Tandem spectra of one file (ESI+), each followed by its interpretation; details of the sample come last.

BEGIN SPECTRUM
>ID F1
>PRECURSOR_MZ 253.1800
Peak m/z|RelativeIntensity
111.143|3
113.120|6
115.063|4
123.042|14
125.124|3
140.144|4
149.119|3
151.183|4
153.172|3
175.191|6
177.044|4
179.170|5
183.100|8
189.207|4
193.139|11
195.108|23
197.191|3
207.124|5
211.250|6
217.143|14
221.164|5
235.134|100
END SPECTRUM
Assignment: Ion formula C15H25O3+; adduct and structure open. This scan alone may not settle the call. Some main peaks are unassigned, so the spectrum may be mixed. Observed at 5.4 min.

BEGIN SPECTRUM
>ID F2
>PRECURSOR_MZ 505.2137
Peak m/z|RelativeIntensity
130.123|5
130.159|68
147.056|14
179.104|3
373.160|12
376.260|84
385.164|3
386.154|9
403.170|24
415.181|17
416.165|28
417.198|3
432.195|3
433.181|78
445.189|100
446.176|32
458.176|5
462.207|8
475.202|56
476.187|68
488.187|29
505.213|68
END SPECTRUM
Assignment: Mass differences fit NH3 to 488.187, CH2O to 475.202. Small ions: 130.159 C8H20N+. Observed at 5.5 min.

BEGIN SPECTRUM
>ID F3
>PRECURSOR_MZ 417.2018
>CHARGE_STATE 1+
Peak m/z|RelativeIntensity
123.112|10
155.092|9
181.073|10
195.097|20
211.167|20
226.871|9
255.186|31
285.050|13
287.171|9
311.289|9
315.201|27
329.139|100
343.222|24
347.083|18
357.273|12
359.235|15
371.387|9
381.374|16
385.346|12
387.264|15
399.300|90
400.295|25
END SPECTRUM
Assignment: Ion formula probably C22H29N2O6+. Some main peaks are unassigned, so the spectrum may be mixed. Observed at 5.5 min.

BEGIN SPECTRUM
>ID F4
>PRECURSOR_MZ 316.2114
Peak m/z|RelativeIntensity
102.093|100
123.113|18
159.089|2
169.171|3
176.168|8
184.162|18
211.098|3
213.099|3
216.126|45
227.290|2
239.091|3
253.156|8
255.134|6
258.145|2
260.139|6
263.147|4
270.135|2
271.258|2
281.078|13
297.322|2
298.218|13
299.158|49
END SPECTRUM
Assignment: Ion formula probably C16H30NO5+. This scan alone may not settle the call. Some main peaks are unassigned, so the spectrum may be mixed. Observed at 5.5 min.

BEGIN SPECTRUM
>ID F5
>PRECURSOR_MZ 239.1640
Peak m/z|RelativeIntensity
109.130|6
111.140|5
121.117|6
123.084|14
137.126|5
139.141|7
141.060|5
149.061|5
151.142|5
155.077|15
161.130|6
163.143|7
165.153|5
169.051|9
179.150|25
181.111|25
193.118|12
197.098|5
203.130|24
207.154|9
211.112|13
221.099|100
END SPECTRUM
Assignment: Ion formula C14H23O3+; adduct and structure open. This scan alone may not settle the call. Some main peaks are unassigned, so the spectrum may be mixed. Observed at 5.6 min.

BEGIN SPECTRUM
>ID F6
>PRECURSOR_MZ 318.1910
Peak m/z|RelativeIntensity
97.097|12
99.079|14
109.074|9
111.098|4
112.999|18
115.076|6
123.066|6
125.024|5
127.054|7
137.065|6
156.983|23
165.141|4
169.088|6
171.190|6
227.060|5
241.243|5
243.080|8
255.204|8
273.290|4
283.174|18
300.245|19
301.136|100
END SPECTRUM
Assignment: Ion formula C15H28NO6+; adduct and structure open. This scan alone may not settle the call. Some main peaks are unassigned, so the spectrum may be mixed. Observed at 5.6 min.

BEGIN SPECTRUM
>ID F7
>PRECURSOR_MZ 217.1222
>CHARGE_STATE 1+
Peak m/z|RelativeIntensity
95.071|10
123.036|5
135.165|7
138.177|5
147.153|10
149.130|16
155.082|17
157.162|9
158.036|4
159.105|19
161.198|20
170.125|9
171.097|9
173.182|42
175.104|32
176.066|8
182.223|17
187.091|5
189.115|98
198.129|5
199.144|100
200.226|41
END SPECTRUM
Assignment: Ion formula probably C14H17O2+. This scan alone may not settle the call. Some main peaks are unassigned, so the spectrum may be mixed. Observed at 5.7 min.

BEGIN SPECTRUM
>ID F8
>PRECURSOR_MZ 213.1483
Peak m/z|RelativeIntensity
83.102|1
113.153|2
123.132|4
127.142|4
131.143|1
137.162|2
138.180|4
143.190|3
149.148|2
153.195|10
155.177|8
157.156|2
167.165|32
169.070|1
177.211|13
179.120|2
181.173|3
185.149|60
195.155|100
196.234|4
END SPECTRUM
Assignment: Ion formula C12H21O3+; adduct and structure open. This scan alone may not settle the call. Some main peaks are unassigned, so the spectrum may be mixed. Observed at 5.7 min.

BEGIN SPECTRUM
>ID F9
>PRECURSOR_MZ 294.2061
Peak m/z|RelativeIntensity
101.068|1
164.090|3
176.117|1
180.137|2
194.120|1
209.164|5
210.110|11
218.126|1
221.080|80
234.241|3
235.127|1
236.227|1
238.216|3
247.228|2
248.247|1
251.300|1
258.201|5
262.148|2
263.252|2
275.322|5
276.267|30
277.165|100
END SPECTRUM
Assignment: Ion formula probably C17H28NO3+. Some main peaks are unassigned, so the spectrum may be mixed. Observed at 5.7 min.

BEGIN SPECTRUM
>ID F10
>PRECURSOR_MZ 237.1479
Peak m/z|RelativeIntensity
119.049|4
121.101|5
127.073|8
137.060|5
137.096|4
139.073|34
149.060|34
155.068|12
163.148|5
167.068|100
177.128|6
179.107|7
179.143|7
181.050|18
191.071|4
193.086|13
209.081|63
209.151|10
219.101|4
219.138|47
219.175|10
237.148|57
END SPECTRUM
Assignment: Ion C14H21O3+, likely [M+H]+ of C14H20O3; structure open. Some main peaks are unassigned, so the spectrum may be mixed. Observed at 5.8 min.

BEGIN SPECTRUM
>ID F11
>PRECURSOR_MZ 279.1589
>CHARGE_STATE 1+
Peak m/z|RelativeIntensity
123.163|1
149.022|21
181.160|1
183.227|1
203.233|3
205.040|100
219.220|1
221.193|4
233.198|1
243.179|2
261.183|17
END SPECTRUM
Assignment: Ion formula probably C16H23O4+. Some main peaks are unassigned, so the spectrum may be mixed. Observed at 5.8 min.

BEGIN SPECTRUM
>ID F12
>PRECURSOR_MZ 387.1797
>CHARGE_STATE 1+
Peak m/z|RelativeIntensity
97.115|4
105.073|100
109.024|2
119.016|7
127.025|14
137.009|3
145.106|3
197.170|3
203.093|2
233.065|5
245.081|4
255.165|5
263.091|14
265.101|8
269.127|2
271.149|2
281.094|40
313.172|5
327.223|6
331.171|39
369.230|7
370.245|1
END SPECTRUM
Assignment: Ion formula probably C22H27O6+. Some main peaks are unassigned, so the spectrum may be mixed. Observed at 5.8 min.

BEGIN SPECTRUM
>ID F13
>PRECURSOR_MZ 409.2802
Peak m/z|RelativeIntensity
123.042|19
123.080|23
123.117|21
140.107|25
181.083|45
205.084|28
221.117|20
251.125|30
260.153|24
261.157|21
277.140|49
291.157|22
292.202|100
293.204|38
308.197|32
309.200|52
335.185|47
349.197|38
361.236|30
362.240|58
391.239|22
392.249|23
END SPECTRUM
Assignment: Small ions: 140.107 C8H14NO+, 123.117 C9H15+, 123.080 C8H11O+. Observed at 5.8 min.

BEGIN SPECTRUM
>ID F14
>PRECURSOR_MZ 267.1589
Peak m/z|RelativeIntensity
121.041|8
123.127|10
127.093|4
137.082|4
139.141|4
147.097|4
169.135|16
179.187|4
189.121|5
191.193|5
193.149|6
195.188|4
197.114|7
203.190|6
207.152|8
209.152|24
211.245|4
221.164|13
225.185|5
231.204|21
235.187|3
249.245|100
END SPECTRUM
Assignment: Ion formula C15H23O4+; adduct and structure open. This scan alone may not settle the call. Some main peaks are unassigned, so the spectrum may be mixed. Observed at 5.9 min.

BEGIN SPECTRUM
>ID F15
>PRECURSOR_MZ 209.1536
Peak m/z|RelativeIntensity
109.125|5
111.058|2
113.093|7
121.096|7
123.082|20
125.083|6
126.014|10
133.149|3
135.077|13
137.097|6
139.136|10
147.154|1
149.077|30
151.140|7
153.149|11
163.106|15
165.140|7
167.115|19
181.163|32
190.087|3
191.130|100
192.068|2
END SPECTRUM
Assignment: Ion formula C13H21O2+; adduct and structure open. This scan alone may not settle the call. Some main peaks are unassigned, so the spectrum may be mixed. Observed at 5.9 min.

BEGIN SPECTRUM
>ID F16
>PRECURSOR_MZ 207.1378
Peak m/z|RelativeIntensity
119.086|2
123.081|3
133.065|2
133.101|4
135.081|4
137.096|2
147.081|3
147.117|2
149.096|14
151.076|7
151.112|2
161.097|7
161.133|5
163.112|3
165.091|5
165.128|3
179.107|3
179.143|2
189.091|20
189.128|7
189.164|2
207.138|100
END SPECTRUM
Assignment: Ion C13H19O2+, likely [M+H]+ of C13H18O2; structure open. Observed at 6.0 min.
Peak formulas, by exact mass: 119.086: C9H11+ loss of C4H8O2; 123.081: C8H11O+ loss of C5H8O; 133.065: C9H9O+ loss of C4H10O; 133.101: C10H13+ loss of C3H6O2; 135.081: C9H11O+ loss of C4H8O; 137.096: C9H13O+ loss of C4H6O; 147.081: C10H11O+ loss of C3H8O; 147.117: C11H15+ loss of C2H4O2; 149.096: C10H13O+ loss of C3H6O; 151.076: C9H11O2+ loss of C4H8; 151.112: C10H15O+ loss of C3H4O; 161.097: C11H13O+ loss of C2H6O; 161.133: C12H17+ loss of CH2O2; 163.112: C11H15O+ loss of C2H4O; 165.091: C10H13O2+ loss of C3H6; 165.128: C11H17O+ loss of C2H2O; 179.107: C11H15O2+ loss of C2H4; 179.143: C12H19O+ loss of CO; 189.128: C13H17O+ loss of H2O; 207.138: C13H19O2+ (precursor)

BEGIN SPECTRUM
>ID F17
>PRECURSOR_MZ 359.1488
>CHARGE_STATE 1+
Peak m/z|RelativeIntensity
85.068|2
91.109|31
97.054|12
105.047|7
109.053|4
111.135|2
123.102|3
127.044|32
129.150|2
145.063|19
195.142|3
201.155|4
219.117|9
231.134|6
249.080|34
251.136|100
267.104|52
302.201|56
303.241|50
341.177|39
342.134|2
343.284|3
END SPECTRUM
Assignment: Ion formula C20H23O6+; adduct and structure open. This scan alone may not settle the call. Some main peaks are unassigned, so the spectrum may be mixed. Observed at 6.1 min.

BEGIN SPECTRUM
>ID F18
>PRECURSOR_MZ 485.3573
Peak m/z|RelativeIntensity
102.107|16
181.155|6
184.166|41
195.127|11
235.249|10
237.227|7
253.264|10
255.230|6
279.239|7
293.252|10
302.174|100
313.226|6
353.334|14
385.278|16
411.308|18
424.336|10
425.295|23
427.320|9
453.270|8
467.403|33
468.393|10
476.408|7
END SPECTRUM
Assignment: Ion formula C26H49N2O6+; adduct and structure open. This scan alone may not settle the call. Observed at 6.2 min.

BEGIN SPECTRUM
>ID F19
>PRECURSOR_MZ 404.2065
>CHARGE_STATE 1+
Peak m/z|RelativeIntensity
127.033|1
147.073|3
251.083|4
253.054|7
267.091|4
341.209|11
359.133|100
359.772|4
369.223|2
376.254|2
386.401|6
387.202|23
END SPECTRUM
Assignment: Ion formula C22H30NO6+; adduct and structure open. This scan alone may not settle the call. Some main peaks are unassigned, so the spectrum may be mixed. Observed at 6.2 min.

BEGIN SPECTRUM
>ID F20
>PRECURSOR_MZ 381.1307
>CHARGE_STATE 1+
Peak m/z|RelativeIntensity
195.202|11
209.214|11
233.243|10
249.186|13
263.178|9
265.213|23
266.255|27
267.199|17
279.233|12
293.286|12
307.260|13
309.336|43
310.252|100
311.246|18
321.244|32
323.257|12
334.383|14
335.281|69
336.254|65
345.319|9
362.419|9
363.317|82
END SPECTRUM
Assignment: Ion formula probably C20H22NaO6+. Some main peaks are unassigned, so the spectrum may be mixed. Observed at 6.3 min.

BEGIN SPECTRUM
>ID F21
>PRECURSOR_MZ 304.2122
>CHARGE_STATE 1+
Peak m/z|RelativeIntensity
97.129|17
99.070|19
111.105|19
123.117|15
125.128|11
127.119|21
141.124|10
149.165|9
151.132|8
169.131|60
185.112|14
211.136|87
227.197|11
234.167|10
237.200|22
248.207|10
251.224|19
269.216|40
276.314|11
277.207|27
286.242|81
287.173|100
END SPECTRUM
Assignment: Ion formula probably C15H30NO5+. This scan alone may not settle the call. Some main peaks are unassigned, so the spectrum may be mixed. Observed at 6.4 min.

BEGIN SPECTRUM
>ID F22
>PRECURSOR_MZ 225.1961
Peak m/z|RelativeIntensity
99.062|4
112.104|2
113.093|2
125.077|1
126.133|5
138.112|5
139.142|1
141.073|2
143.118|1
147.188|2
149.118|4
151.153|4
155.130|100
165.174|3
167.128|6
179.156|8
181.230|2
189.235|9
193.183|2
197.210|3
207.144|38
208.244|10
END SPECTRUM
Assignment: Ion formula probably C13H25N2O+. Observed at 6.5 min.

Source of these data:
Organism or sample type: Homo sapiens
Instrument: LTQ Orbitrap Velos
Method: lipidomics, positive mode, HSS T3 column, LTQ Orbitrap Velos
Extract: MPLEx chloroform phase (lipids)
Treatment: mock infection
Time: 0 h
Material: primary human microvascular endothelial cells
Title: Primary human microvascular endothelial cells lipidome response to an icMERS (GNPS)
